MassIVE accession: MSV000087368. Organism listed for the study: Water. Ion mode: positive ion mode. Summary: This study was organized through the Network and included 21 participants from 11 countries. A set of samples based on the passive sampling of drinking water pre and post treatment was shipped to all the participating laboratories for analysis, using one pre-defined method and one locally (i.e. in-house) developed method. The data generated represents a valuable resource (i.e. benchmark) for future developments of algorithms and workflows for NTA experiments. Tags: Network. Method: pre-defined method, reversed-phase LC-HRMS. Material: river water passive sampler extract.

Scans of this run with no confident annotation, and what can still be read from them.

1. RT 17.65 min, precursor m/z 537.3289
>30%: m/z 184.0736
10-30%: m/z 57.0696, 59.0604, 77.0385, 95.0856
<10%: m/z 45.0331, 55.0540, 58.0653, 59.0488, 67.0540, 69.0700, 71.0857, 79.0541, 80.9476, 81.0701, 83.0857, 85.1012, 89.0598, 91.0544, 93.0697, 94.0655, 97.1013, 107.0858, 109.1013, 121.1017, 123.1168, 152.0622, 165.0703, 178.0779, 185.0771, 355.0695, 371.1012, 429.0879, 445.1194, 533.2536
Fragments with one fitting formula: 109.1013 C8H13+, 97.1013 C7H13+, 95.0856 C7H11+, 89.0598 C4H9O2+, 83.0857 C6H11+, 81.0701 C6H9+, 77.0385 C6H5+, 71.0857 C5H11+, 69.0700 C5H9+, 67.0540 C5H7+, 59.0604 C2H7N2+, 58.0653 C3H8N+, 57.0696 C4H9+, 55.0540 C4H7+, 45.0331 C2H5O+. Formula: undetermined. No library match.

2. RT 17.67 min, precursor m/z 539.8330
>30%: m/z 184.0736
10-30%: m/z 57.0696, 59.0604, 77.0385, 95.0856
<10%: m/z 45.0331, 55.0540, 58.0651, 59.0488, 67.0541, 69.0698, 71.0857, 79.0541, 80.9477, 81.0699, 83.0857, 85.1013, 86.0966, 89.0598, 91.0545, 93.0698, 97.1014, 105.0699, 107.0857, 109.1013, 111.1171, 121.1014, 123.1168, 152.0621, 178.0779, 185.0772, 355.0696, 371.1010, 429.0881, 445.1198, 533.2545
Fragments with one fitting formula: 109.1013 C8H13+, 97.1014 C7H13+, 95.0856 C7H11+, 91.0545 C7H7+, 89.0598 C4H9O2+, 83.0857 C6H11+, 81.0699 C6H9+, 77.0385 C6H5+, 71.0857 C5H11+, 69.0698 C5H9+, 67.0541 C5H7+, 59.0604 C2H7N2+, 58.0651 C3H8N+, 57.0696 C4H9+, 55.0540 C4H7+, 45.0331 C2H5O+. Formula: undetermined. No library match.

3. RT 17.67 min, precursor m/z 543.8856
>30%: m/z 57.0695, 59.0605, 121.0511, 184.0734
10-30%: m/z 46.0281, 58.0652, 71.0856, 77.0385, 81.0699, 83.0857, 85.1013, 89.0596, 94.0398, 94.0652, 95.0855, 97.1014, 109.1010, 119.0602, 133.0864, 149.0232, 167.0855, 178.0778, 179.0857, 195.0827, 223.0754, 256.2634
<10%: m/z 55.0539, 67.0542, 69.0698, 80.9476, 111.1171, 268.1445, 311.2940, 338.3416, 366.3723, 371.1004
Fragments with one fitting formula: 149.0232 C8H5O3+, 119.0602 C7H7N2+, 111.1171 C8H15+, 109.1010 C8H13+, 97.1014 C7H13+, 95.0855 C7H11+, 94.0652 C6H8N+, 94.0398 C4H4N3+, 89.0596 C4H9O2+, 85.1013 C6H13+, 83.0857 C6H11+, 81.0699 C6H9+, 77.0385 C6H5+, 71.0856 C5H11+, 69.0698 C5H9+, 67.0542 C5H7+, 59.0605 C2H7N2+, 58.0652 C3H8N+, 57.0695 C4H9+, 55.0539 C4H7+. Formula: undetermined. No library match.

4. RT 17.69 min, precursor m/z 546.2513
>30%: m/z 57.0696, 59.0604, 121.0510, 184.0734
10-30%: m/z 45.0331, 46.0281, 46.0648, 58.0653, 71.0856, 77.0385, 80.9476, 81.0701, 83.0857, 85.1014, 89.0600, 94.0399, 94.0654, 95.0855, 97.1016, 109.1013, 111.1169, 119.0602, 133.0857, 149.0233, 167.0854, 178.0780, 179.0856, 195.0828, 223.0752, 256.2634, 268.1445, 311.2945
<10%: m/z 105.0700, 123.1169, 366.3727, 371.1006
Fragments with one fitting formula: 123.1169 C9H15+, 119.0602 C7H7N2+, 111.1169 C8H15+, 109.1013 C8H13+, 105.0700 C8H9+, 97.1016 C7H13+, 95.0855 C7H11+, 94.0654 C6H8N+, 94.0399 C4H4N3+, 89.0600 C4H9O2+, 85.1014 C6H13+, 83.0857 C6H11+, 81.0701 C6H9+, 77.0385 C6H5+, 71.0856 C5H11+, 59.0604 C2H7N2+, 58.0653 C3H8N+, 57.0696 C4H9+, 46.0648 C2H8N+, 45.0331 C2H5O+. Formula: undetermined. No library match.

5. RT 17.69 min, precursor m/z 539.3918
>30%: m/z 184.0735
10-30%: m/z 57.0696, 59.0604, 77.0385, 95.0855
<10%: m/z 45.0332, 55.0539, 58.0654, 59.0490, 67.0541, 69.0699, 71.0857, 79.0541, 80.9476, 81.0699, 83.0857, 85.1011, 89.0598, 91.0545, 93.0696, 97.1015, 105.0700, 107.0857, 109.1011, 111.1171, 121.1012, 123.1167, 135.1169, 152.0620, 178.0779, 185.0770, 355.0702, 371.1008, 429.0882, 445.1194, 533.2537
Fragments with one fitting formula: 109.1011 C8H13+, 97.1015 C7H13+, 95.0855 C7H11+, 89.0598 C4H9O2+, 83.0857 C6H11+, 81.0699 C6H9+, 77.0385 C6H5+, 71.0857 C5H11+, 69.0699 C5H9+, 67.0541 C5H7+, 59.0604 C2H7N2+, 58.0654 C3H8N+, 57.0696 C4H9+, 55.0539 C4H7+, 45.0332 C2H5O+. Formula: undetermined. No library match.

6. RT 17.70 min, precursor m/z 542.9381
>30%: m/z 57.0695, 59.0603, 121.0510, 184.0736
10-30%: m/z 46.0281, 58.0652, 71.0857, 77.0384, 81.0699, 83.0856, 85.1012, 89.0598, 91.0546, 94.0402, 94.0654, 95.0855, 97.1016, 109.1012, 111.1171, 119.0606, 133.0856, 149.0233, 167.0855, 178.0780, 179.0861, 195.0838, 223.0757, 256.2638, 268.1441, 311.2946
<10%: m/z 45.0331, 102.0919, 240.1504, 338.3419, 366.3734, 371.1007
Fragments with one fitting formula: 119.0606 C7H7N2+, 111.1171 C8H15+, 109.1012 C8H13+, 102.0919 C5H12NO+, 97.1016 C7H13+, 95.0855 C7H11+, 94.0654 C6H8N+, 94.0402 C4H4N3+, 91.0546 C7H7+, 89.0598 C4H9O2+, 85.1012 C6H13+, 83.0856 C6H11+, 81.0699 C6H9+, 77.0384 C6H5+, 71.0857 C5H11+, 59.0603 C2H7N2+, 58.0652 C3H8N+, 57.0695 C4H9+, 45.0331 C2H5O+. Possible markers: 89.0598 (polyethylene glycol unit). Formula: undetermined. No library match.

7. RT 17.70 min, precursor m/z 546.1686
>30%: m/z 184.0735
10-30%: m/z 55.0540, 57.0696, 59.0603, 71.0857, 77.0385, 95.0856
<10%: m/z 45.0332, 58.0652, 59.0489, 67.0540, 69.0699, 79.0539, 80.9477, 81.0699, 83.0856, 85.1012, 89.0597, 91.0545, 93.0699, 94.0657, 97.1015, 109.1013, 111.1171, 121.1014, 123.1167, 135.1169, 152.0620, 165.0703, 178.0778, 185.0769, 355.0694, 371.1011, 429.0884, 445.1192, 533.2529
Fragments with one fitting formula: 109.1013 C8H13+, 97.1015 C7H13+, 95.0856 C7H11+, 91.0545 C7H7+, 89.0597 C4H9O2+, 83.0856 C6H11+, 81.0699 C6H9+, 77.0385 C6H5+, 71.0857 C5H11+, 69.0699 C5H9+, 67.0540 C5H7+, 59.0603 C2H7N2+, 58.0652 C3H8N+, 57.0696 C4H9+, 55.0540 C4H7+, 45.0332 C2H5O+. Formula: undetermined. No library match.

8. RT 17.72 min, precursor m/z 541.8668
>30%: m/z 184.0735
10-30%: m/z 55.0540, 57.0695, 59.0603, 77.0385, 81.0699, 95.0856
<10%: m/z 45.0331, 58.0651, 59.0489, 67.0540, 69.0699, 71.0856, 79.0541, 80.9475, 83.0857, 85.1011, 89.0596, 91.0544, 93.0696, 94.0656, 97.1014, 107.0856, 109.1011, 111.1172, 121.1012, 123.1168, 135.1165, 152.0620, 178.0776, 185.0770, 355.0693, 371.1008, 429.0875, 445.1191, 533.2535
Fragments with one fitting formula: 109.1011 C8H13+, 97.1014 C7H13+, 95.0856 C7H11+, 89.0596 C4H9O2+, 83.0857 C6H11+, 81.0699 C6H9+, 77.0385 C6H5+, 71.0856 C5H11+, 69.0699 C5H9+, 67.0540 C5H7+, 59.0603 C2H7N2+, 58.0651 C3H8N+, 57.0695 C4H9+, 55.0540 C4H7+, 45.0331 C2H5O+. Formula: undetermined. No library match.

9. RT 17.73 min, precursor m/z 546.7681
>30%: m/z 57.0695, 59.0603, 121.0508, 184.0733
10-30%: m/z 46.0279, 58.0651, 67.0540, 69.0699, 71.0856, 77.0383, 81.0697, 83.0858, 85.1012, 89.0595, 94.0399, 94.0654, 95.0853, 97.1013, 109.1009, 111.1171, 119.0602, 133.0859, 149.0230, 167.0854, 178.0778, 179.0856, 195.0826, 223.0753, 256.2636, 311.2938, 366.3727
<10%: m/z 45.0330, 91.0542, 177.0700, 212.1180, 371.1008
Fragments with one fitting formula: 149.0230 C8H5O3+, 119.0602 C7H7N2+, 111.1171 C8H15+, 109.1009 C8H13+, 97.1013 C7H13+, 95.0853 C7H11+, 94.0654 C6H8N+, 94.0399 C4H4N3+, 91.0542 C7H7+, 89.0595 C4H9O2+, 85.1012 C6H13+, 83.0858 C6H11+, 81.0697 C6H9+, 77.0383 C6H5+, 71.0856 C5H11+, 69.0699 C5H9+, 67.0540 C5H7+, 59.0603 C2H7N2+, 58.0651 C3H8N+, 57.0695 C4H9+. Possible markers: 149.0230 (phthalate). Formula: undetermined. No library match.

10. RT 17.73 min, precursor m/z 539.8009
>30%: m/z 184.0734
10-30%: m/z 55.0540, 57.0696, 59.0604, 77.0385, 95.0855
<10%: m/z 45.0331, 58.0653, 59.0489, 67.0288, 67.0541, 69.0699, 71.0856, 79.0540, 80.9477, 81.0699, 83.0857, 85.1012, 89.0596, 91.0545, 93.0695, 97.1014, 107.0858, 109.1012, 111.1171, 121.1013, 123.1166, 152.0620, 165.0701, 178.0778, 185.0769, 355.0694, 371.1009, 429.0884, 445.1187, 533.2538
Fragments with one fitting formula: 109.1012 C8H13+, 97.1014 C7H13+, 95.0855 C7H11+, 91.0545 C7H7+, 89.0596 C4H9O2+, 83.0857 C6H11+, 81.0699 C6H9+, 77.0385 C6H5+, 71.0856 C5H11+, 69.0699 C5H9+, 67.0541 C5H7+, 59.0604 C2H7N2+, 58.0653 C3H8N+, 57.0696 C4H9+, 55.0540 C4H7+, 45.0331 C2H5O+. Formula: undetermined. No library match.

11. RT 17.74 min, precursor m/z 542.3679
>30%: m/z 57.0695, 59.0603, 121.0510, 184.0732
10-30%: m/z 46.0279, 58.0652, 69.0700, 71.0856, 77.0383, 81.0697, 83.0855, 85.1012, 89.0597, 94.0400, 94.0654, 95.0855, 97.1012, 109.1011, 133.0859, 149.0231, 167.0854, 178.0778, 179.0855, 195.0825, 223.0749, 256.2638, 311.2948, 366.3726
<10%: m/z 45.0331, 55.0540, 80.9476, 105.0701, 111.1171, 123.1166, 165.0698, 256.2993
Fragments with one fitting formula: 149.0231 C8H5O3+, 123.1166 C9H15+, 111.1171 C8H15+, 109.1011 C8H13+, 105.0701 C8H9+, 97.1012 C7H13+, 95.0855 C7H11+, 94.0654 C6H8N+, 94.0400 C4H4N3+, 89.0597 C4H9O2+, 85.1012 C6H13+, 83.0855 C6H11+, 81.0697 C6H9+, 77.0383 C6H5+, 71.0856 C5H11+, 69.0700 C5H9+, 59.0603 C2H7N2+, 58.0652 C3H8N+, 57.0695 C4H9+, 55.0540 C4H7+, 45.0331 C2H5O+. Formula: undetermined. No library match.

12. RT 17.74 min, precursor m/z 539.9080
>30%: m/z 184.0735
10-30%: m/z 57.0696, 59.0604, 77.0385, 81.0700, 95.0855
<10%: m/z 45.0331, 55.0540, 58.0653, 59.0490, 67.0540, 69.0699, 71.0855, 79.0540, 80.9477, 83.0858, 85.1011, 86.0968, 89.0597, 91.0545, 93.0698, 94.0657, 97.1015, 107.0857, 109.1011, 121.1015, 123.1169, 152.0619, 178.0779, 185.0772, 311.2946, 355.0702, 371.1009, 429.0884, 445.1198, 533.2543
Fragments with one fitting formula: 109.1011 C8H13+, 97.1015 C7H13+, 95.0855 C7H11+, 91.0545 C7H7+, 89.0597 C4H9O2+, 83.0858 C6H11+, 81.0700 C6H9+, 77.0385 C6H5+, 71.0855 C5H11+, 69.0699 C5H9+, 67.0540 C5H7+, 59.0604 C2H7N2+, 58.0653 C3H8N+, 57.0696 C4H9+, 55.0540 C4H7+, 45.0331 C2H5O+. Formula: undetermined. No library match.

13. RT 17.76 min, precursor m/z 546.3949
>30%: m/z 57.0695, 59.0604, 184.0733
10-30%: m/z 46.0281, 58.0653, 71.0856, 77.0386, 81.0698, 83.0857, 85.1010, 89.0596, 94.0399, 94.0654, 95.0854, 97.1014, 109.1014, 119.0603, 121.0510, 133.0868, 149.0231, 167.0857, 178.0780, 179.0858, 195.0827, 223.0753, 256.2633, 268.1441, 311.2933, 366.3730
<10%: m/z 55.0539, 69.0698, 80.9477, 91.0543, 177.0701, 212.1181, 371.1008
Fragments with one fitting formula: 149.0231 C8H5O3+, 119.0603 C7H7N2+, 109.1014 C8H13+, 97.1014 C7H13+, 95.0854 C7H11+, 94.0654 C6H8N+, 94.0399 C4H4N3+, 91.0543 C7H7+, 89.0596 C4H9O2+, 85.1010 C6H13+, 83.0857 C6H11+, 81.0698 C6H9+, 77.0386 C6H5+, 71.0856 C5H11+, 69.0698 C5H9+, 59.0604 C2H7N2+, 58.0653 C3H8N+, 57.0695 C4H9+, 55.0539 C4H7+. Formula: undetermined. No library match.

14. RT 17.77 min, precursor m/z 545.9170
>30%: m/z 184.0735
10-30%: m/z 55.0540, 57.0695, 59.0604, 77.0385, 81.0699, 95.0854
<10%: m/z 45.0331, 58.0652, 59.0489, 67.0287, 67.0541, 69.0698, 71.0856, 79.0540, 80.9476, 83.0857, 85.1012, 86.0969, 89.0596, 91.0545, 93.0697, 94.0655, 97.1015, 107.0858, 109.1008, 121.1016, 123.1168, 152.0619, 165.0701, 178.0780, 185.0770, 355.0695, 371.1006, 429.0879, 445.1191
Fragments with one fitting formula: 109.1008 C8H13+, 97.1015 C7H13+, 95.0854 C7H11+, 91.0545 C7H7+, 89.0596 C4H9O2+, 83.0857 C6H11+, 81.0699 C6H9+, 77.0385 C6H5+, 71.0856 C5H11+, 69.0698 C5H9+, 67.0541 C5H7+, 59.0604 C2H7N2+, 58.0652 C3H8N+, 57.0695 C4H9+, 55.0540 C4H7+, 45.0331 C2H5O+. Formula: undetermined. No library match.

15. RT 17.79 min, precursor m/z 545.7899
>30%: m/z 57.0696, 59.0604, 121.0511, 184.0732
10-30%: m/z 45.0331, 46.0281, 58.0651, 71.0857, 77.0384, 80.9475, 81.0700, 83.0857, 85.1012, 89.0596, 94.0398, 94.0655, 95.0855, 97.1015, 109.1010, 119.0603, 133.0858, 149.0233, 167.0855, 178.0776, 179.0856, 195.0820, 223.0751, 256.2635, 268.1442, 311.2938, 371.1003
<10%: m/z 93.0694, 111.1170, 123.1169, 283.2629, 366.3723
Fragments with one fitting formula: 123.1169 C9H15+, 119.0603 C7H7N2+, 111.1170 C8H15+, 109.1010 C8H13+, 97.1015 C7H13+, 95.0855 C7H11+, 94.0655 C6H8N+, 94.0398 C4H4N3+, 89.0596 C4H9O2+, 85.1012 C6H13+, 83.0857 C6H11+, 81.0700 C6H9+, 77.0384 C6H5+, 71.0857 C5H11+, 59.0604 C2H7N2+, 58.0651 C3H8N+, 57.0696 C4H9+, 45.0331 C2H5O+. Formula: undetermined. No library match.

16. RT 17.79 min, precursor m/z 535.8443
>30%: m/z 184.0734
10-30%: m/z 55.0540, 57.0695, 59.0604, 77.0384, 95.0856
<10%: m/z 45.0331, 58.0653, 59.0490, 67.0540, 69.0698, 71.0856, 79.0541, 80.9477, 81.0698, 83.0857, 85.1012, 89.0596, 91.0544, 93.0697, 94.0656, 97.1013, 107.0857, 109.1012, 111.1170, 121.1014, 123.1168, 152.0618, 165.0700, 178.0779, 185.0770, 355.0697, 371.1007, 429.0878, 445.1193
Fragments with one fitting formula: 109.1012 C8H13+, 97.1013 C7H13+, 95.0856 C7H11+, 91.0544 C7H7+, 89.0596 C4H9O2+, 83.0857 C6H11+, 81.0698 C6H9+, 77.0384 C6H5+, 71.0856 C5H11+, 69.0698 C5H9+, 67.0540 C5H7+, 59.0604 C2H7N2+, 58.0653 C3H8N+, 57.0695 C4H9+, 55.0540 C4H7+, 45.0331 C2H5O+. Formula: undetermined. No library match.
